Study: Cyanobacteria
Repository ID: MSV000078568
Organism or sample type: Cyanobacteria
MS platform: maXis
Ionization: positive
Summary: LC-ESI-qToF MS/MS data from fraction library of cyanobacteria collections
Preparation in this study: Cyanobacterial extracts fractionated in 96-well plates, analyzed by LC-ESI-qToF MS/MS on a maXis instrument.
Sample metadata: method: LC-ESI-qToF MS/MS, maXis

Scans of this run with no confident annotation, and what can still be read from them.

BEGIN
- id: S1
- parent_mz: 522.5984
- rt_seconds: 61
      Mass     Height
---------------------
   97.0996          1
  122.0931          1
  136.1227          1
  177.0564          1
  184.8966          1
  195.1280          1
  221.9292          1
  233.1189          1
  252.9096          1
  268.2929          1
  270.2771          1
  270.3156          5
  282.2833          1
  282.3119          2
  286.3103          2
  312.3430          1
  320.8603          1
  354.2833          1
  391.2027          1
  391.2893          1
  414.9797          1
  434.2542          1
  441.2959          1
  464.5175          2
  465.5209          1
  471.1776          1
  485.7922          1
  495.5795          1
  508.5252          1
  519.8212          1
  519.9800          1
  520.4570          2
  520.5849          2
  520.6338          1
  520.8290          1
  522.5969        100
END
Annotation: Tentative composition C36H76N+.

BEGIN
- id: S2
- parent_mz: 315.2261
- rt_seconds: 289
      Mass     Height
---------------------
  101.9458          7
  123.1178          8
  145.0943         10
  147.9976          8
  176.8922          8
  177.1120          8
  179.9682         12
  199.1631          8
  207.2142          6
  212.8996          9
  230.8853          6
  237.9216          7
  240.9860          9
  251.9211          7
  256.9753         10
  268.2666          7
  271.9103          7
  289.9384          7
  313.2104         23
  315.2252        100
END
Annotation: Tentative composition C14H32N2NaO4+. Another ion of the same compound would help confirm this.

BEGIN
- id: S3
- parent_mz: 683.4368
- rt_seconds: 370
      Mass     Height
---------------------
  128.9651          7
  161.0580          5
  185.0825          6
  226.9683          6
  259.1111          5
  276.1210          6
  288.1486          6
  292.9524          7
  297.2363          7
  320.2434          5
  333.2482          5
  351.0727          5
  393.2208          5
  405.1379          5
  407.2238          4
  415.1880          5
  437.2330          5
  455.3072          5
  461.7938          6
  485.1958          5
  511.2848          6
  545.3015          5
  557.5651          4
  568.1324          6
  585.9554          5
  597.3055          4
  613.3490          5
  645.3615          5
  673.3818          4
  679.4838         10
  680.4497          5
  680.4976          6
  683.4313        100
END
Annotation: Tentative composition C35H64NaO11+. Another ion of the same compound would help confirm this.

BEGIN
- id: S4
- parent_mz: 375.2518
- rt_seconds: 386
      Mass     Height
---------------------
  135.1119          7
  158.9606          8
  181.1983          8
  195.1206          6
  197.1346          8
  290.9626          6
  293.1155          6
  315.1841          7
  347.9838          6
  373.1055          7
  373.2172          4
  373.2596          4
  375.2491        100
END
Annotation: Tentative composition C21H36NaO4+. Another ion of the same compound would help confirm this.

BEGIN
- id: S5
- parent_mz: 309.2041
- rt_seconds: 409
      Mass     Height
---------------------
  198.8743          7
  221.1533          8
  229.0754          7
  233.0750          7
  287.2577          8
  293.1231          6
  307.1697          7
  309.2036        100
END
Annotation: Tentative composition C16H30NaO4+.

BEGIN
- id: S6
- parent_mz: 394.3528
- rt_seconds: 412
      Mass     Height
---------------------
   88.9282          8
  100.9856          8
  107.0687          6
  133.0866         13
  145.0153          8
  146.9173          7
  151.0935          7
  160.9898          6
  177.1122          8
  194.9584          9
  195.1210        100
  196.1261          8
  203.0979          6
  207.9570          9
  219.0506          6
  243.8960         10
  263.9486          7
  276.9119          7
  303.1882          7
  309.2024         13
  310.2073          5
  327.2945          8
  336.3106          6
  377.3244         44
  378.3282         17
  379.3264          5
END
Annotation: C21H48NO5+; most likely C21H44O5 as [M+NH4]+. No structure assigned.
Ranked candidates for C21H44O5 [M+NH4]+: 0.38 2-[2-[2-(2-tridecoxyethoxy)ethoxy]ethoxy]ethanol, CCCCCCCCCCCCCOCCOCCOCCOCCO | 0.62 none of these
Assigned peaks: 107.0687 C4H11O3+ | 195.1210 C8H19O5+ | 377.3244 C21H45O5+

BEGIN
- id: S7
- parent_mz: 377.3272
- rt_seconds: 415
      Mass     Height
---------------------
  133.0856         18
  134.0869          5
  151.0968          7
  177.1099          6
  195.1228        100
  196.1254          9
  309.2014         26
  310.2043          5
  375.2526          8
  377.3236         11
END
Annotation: Tentative composition C21H45O5+. Another ion of the same compound would help confirm this.
Assigned peaks: 151.0968 C6H15O4+ | 195.1228 C8H19O5+ | 377.3236 precursor

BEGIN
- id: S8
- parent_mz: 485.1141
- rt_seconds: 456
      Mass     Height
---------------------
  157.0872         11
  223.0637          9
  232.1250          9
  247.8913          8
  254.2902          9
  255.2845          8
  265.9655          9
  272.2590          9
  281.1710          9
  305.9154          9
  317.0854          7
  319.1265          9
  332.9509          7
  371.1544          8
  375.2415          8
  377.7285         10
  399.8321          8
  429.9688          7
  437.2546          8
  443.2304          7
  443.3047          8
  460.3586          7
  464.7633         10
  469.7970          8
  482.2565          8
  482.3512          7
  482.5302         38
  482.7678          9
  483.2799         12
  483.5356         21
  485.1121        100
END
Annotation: Tentative composition C23H21F3N2NaO3S+. Another ion of the same compound would help confirm this.

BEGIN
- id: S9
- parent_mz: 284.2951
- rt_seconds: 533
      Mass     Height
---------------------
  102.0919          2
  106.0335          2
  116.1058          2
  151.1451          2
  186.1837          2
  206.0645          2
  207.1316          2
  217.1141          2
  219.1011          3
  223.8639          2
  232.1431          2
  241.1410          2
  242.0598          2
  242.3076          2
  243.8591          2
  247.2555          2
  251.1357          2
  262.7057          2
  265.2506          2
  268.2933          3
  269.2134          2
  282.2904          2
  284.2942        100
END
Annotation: Tentative composition C18H38NO+.

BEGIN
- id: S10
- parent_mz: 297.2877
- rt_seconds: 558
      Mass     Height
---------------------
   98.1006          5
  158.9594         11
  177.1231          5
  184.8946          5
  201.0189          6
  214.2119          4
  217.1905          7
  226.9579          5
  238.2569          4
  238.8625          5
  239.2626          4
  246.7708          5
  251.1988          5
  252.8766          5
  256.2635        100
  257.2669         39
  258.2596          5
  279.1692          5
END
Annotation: Tentative composition C18H37N2O+. This scan alone may not settle the call.
Assigned peaks: 256.2635 C16H34NO+

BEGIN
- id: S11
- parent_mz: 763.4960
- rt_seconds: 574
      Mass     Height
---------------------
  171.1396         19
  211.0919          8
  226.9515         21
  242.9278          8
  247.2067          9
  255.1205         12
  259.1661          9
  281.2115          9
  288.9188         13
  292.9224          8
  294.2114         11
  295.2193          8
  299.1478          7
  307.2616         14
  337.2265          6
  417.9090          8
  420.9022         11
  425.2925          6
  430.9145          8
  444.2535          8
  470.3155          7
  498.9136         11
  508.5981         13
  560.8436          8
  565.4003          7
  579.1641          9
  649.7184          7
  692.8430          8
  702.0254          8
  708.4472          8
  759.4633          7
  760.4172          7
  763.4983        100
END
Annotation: Tentative composition C38H76KO12+. Another ion of the same compound would help confirm this.

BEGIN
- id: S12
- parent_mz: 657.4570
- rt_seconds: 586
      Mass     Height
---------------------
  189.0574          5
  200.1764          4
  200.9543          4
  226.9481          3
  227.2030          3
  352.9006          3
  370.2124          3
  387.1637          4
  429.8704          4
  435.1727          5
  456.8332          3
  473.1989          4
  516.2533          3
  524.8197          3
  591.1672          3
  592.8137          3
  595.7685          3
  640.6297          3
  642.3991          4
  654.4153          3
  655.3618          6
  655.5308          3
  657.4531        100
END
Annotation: The ion is C34H66NaO10+. Another ion of the same compound would help confirm this.

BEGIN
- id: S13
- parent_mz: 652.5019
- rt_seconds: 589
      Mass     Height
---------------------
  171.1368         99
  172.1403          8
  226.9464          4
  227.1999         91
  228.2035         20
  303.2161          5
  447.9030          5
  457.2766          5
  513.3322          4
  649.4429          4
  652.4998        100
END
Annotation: [M+NH4]+ of C34H66O10; a weak lead is CCCCCCCCCCCC(=O)OCCOCCOCCOCCOCCOCCOCCOC(=O)CCCCCCC or something close to it.
Ranked candidates for C34H66O10 [M+NH4]+: 0.64 CCCCCCCCCCCC(=O)OCCOCCOCCOCCOCCOCCOCCOC(=O)CCCCCCC | 0.36 none of these
Assigned peaks: 171.1368 C10H19O2+ | 227.1999 C14H27O2+ | 303.2161 C16H31O5+ | 652.4998 precursor

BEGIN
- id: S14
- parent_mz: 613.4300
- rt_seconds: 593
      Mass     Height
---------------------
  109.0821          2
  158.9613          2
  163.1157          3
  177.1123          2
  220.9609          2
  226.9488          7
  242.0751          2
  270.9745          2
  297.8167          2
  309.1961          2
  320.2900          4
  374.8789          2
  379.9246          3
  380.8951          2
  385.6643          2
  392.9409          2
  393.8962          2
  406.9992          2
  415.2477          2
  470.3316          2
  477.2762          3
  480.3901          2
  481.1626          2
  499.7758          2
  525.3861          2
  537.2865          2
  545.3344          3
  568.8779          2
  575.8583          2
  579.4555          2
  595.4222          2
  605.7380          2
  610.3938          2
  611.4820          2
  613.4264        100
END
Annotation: Tentative composition C32H62NaO9+. Another ion of the same compound would help confirm this.

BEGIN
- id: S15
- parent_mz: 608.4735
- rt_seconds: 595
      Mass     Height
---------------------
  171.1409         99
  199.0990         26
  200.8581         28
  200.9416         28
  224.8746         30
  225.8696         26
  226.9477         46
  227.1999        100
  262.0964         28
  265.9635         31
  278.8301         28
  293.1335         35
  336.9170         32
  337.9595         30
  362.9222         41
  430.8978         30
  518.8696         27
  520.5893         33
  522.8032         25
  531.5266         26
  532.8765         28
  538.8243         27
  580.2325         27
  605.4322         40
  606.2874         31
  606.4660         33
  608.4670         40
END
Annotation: The ion is C32H66NO9+. This scan alone may not settle the call. Much of the strong signal is not assigned to this ion.

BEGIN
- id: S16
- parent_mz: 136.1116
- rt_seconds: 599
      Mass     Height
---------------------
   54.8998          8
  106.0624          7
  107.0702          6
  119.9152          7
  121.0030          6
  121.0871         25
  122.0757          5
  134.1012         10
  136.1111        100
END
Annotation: Tentative composition C9H14N+.
